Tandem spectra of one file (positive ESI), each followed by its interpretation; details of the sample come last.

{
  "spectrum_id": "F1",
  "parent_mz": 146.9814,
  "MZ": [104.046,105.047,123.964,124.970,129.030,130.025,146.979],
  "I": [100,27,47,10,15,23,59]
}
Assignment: Reads as inorganic or metal-containing ion. A better scan would help confirm this. Estimated probability 0.56. RT = 8.8 min

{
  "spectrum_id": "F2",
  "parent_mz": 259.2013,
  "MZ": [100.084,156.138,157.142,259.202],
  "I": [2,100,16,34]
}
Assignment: C13H27N2O3+; most likely C13H26N2O3 as [M+H]+. No structure assigned. A better scan would help confirm this. Estimated probability 0.77. RT = 2.4 min.
Peak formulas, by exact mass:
m/z 156.138 C9H18NO+
m/z 259.202 C13H27N2O3+ precursor

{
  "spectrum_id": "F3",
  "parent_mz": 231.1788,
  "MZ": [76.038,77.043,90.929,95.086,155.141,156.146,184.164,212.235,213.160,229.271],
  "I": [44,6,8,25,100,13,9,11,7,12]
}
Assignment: The ion is C12H24NO3+. The selected precursor is its M+1 isotope peak. RT = 4.8 min

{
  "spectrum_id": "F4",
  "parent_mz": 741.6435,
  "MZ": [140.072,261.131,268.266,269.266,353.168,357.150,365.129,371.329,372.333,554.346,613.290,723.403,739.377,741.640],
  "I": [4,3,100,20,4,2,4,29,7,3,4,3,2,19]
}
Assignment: Ion formula probably C42H85N4O6+. RT = 5.3 min

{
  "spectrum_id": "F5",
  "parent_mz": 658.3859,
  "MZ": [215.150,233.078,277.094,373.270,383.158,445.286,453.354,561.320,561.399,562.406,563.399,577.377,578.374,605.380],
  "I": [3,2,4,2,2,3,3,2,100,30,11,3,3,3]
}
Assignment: Ion formula probably C28H61NNaO12S+. This ion alone may not settle the call. Estimated probability 0.59. RT = 6.2 min.
Peak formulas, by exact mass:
m/z 561.399 C28H58NaO9+ (loss of H3NO3S)

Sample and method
Species: Homo sapiens
Instrument: maXis
Preparation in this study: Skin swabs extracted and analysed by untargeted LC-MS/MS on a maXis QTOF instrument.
Sample: clinical group: psoriasis; material: skin swab
Study: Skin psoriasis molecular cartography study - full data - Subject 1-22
Tags: Skin, Psoriasis
Repository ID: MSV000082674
